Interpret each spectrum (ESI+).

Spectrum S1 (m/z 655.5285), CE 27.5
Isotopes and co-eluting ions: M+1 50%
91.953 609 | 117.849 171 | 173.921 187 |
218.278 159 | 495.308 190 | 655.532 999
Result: Reads as inorganic or metal-containing ion. Retention 13.9 min.

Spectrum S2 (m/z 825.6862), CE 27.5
86.097 69 <C5H12N+> | 91.952 32 | 146.982 87 |
184.074 999 <C5H15NO4P+> | 185.077 53
Result: Tentatively the lipid SM 43:3;O2 (C48H93N2O6P, [M+H]+). The spectrum may be mixed. Retention 14.2 min.

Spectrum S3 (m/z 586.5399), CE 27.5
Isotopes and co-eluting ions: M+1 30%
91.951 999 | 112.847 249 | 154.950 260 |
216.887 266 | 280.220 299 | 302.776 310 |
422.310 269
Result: The ion is C35H72NO5+. Another ion of the same compound would help confirm this. Much of the strong signal is not assigned to this ion. Retention 14.5 min.

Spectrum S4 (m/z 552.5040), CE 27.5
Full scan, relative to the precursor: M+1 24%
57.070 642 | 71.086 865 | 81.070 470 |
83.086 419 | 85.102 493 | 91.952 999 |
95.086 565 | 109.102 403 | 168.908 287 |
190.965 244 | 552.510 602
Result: By mass alone: 109.102 C8H13+, 95.086 C7H11+, 85.102 C6H13+, 83.086 C6H11+, 81.070 C6H9+, 71.086 C5H11+, 57.070 C4H9+. Retention 14.5 min.

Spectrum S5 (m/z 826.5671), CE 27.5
86.097 110 <C5H12N+> | 91.951 255 | 167.981 73 |
184.074 999 | 185.078 139 | 196.906 46 |
241.109 56 | 380.956 67 | 585.799 61
Result: Tentative composition C47H82NNaO7P+. Likely class: Glycerophospholipids. Another ion of the same compound would help confirm this. The spectrum may be mixed. Retention 14.5 min.

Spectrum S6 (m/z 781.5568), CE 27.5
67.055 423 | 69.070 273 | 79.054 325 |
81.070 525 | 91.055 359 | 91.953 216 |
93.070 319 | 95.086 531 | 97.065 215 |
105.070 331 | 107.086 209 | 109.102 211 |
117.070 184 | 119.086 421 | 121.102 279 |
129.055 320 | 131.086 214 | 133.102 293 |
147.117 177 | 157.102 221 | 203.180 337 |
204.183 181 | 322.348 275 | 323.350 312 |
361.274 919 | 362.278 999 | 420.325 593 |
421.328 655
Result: The ion is C44H79NO8P+. The selected precursor is its M+1 isotope peak. The spectrum may be mixed. Retention 14.7 min.

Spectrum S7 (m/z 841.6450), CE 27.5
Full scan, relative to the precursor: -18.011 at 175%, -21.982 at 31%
84.880 70 | 91.949 169 | 91.954 124 |
102.985 79 | 107.881 68 | 182.154 85 <C11H20NO+> |
184.074 999 | 185.079 126 | 250.274 85 |
280.706 79 | 500.995 70 | 826.910 83
Result: Tentative composition C45H91N2NaO8P+. Another ion of the same compound would help confirm this. Retention 14.8 min.

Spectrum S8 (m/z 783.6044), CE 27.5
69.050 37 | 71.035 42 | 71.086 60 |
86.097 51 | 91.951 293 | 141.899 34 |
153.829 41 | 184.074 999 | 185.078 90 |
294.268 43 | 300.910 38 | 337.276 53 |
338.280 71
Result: By mass alone: 86.097 C5H12N+, 71.086 C5H11+. The spectrum may be mixed. Retention 14.8 min.

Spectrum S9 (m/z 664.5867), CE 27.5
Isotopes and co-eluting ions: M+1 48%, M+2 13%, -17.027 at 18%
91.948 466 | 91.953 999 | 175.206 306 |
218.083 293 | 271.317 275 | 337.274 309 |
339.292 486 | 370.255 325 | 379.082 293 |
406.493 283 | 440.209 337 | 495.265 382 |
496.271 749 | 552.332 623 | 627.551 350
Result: Tentative composition C41H78NO5+. Much of the strong signal is not assigned to this ion. Retention 14.9 min.

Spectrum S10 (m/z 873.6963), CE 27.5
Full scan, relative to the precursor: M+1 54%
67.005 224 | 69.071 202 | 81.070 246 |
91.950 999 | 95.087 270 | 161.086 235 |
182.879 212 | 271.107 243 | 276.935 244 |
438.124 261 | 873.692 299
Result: By mass alone: 95.087 C7H11+, 81.070 C6H9+, 69.071 C5H9+. Retention 15.3 min.

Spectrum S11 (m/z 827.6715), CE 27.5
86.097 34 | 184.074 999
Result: Likely the lipid PC O-40:3 (C48H92NO7P, [M+H]+). The selected precursor is its M+1 isotope peak. The spectrum may be mixed. Retention 15.6 min.

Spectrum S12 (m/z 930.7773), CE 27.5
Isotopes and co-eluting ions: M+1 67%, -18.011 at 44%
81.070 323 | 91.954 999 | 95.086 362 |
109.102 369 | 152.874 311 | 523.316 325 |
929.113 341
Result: Tentative composition C57H104NO8+. Another ion of the same compound would help confirm this. Much of the strong signal is not assigned to this ion. Retention 15.9 min.

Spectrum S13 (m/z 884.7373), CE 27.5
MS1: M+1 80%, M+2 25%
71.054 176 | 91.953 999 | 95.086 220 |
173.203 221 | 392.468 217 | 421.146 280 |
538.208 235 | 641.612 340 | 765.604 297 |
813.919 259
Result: By mass alone: 173.203 C10H25N2+, 95.086 C7H11+. Retention 16.0 min.

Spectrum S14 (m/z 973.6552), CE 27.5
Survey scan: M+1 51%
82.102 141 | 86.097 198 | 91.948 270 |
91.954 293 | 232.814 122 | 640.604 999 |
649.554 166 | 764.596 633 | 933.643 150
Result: Losses from the precursor: C12H20O10 to 649.554. By mass alone: 86.097 C5H12N+. Possible markers: 86.097 (leucine or isoleucine immonium). Retention 16.0 min.

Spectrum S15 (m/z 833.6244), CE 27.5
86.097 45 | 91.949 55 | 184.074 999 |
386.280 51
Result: The ion is C49H87NO7P+. Likely class: Glycerophospholipids. The selected precursor is its M+1 isotope peak. The spectrum may be mixed. Retention 16.0 min.

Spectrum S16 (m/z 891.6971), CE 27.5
86.097 223 <C5H12N+> | 146.982 145 | 640.603 999 <C43H78NO2+> |
764.595 642 <C45H83NO6P+> | 823.668 161 <C48H92N2O6P+> | 891.688 36 <C52H96N2O7P+ (precursor)>
Result: Tentative composition C52H96N2O7P+. Another ion of the same compound would help confirm this. The spectrum may be mixed. Retention 16.1 min.

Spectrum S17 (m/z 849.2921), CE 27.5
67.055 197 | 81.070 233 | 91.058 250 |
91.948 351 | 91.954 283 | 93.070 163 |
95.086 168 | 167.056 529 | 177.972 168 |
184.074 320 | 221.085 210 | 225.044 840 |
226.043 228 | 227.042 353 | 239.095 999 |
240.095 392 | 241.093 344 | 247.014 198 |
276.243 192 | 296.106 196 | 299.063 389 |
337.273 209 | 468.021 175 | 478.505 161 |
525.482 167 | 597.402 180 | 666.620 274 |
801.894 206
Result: By mass alone: 95.086 C7H11+, 93.070 C7H9+, 81.070 C6H9+, 67.055 C5H7+. The spectrum may be mixed. Retention 16.2 min.

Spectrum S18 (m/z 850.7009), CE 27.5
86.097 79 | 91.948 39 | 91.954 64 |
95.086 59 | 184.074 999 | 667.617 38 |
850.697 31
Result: By mass alone: 95.086 C7H11+, 86.097 C5H12N+. The spectrum may be mixed. Retention 16.2 min.

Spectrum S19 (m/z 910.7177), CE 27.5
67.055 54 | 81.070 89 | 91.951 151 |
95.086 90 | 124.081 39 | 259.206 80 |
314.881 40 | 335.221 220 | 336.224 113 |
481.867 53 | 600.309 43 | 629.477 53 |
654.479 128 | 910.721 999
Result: By mass alone: 95.086 C7H11+, 81.070 C6H9+, 67.055 C5H7+. The spectrum may be mixed. Retention 16.2 min.

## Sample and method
Species: Mus musculus
Instrument: Thermo Q Exactive Orbitrap
This injection: treatment: vehicle; material: blood plasma; medium: control diet; sample source: Plasma; chromatography: Reversed phase; Thermo Acclaim C30 (150 x 2.1mm,3um); diet: ctrl
Project: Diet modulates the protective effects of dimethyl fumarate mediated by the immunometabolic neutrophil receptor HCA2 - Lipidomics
